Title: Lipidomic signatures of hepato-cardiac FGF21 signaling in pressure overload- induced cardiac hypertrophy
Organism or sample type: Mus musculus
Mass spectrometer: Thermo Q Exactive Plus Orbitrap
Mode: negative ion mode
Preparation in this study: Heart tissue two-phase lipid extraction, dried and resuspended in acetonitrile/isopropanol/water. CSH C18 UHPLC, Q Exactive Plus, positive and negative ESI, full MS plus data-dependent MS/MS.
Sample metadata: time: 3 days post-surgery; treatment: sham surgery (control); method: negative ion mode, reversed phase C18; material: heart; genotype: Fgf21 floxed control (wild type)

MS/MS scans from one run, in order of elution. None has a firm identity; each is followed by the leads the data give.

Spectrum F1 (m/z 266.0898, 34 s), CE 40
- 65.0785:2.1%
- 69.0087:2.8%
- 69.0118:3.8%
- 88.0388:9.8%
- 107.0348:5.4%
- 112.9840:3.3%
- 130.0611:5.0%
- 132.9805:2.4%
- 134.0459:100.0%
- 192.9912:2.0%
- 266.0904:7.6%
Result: Tentatively Adenosine, Nc1ncnc2c1ncn2C1OC(CO)C(O)C1O or a related isomer (C10H13N5O4, [M-H]-). Class: Purine nucleosides.
Structure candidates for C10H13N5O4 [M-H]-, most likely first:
Adenosine, Nc1ncnc2c1ncn2C1OC(CO)C(O)C1O, p=0.23
4-(6-aminopurin-9-yl)-2-(hydroxymethyl)oxolane-3,4-diol, Nc1ncnc2c1ncn2C1(O)COC(CO)C1O, p=0.06
2-(6-aminopurin-9-yl)-5-(hydroxymethyl)oxolane-2,4-diol, Nc1ncnc2c1ncn2C1(O)CC(O)C(CO)O1, p=0.03
something else, p=0.68
Peak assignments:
266.0904 = C10H12N5O4- precursor
134.0459 = C4H8NO4-
130.0611 = C4H8N3O2-
107.0348 = C3H7O4-

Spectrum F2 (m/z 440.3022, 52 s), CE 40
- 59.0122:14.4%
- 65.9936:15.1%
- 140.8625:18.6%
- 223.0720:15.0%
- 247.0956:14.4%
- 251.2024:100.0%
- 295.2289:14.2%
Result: Best ion formula, uncertain: C24H42NO6-. This ion alone may not settle the call.
Peak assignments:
251.2024 = C16H27O2-

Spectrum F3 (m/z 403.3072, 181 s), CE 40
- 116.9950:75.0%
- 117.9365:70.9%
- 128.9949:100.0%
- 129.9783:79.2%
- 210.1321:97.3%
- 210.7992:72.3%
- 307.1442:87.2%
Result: Best ion formula, uncertain: C22H43O6-. Some main peaks are unassigned, so the spectrum may be mixed.

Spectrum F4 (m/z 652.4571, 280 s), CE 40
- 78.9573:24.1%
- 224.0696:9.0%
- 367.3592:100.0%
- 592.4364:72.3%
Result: Ion formula C33H67NO9P-; adduct and structure open.

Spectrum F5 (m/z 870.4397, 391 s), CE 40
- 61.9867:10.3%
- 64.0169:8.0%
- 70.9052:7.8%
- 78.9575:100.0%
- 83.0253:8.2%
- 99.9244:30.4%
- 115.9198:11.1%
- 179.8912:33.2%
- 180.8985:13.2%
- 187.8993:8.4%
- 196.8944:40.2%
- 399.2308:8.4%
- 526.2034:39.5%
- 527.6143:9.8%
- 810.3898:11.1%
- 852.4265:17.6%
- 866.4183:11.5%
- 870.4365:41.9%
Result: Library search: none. No formula scored well. Neutral losses: H2O to 852.4265.

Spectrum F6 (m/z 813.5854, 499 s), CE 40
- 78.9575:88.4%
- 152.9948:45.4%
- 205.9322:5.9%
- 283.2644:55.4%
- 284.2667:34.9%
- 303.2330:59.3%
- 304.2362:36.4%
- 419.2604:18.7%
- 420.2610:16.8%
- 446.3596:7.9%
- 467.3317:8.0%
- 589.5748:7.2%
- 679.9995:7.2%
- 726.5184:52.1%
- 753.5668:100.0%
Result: Likely the lipid PC O-36:4 (C44H82NO7P, [M+HCOO]-). The selected precursor is its M+1 isotope peak.

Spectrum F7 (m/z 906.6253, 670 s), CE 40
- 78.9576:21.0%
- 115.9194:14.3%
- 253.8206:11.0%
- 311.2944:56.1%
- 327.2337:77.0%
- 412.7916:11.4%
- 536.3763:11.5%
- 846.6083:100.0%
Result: Ion formula C51H89NO10P-; adduct and structure open.

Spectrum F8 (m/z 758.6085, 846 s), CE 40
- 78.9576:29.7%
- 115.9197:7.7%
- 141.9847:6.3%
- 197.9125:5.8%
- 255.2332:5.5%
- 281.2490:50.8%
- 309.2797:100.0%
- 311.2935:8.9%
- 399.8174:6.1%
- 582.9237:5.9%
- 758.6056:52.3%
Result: C43H85NO7P-; most likely C43H86NO7P as [M-H]-. No structure assigned. Class: Glycerophospholipids. A better scan would help confirm this.
Structure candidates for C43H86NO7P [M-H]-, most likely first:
CCCCCCC=CCCCCCCCCCC(=O)OC(COCCCCCCCCCCCCCCCCCC)COP(=O)(O)OCCN(C)C, p=0.08
something else, p=0.92
Peak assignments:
758.6056 = C43H85NO7P- precursor
309.2797 = C20H37O2-
281.2490 = C18H33O2-
255.2332 = C16H31O2-

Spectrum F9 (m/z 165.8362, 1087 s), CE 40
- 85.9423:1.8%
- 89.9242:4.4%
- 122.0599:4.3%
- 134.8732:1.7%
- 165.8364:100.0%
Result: Reads as inorganic or metal-containing ion.

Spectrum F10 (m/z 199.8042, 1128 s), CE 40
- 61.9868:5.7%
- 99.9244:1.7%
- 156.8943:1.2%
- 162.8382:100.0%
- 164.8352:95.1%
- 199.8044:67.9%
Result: Reads as inorganic or metal-containing ion. A better scan would help confirm this.
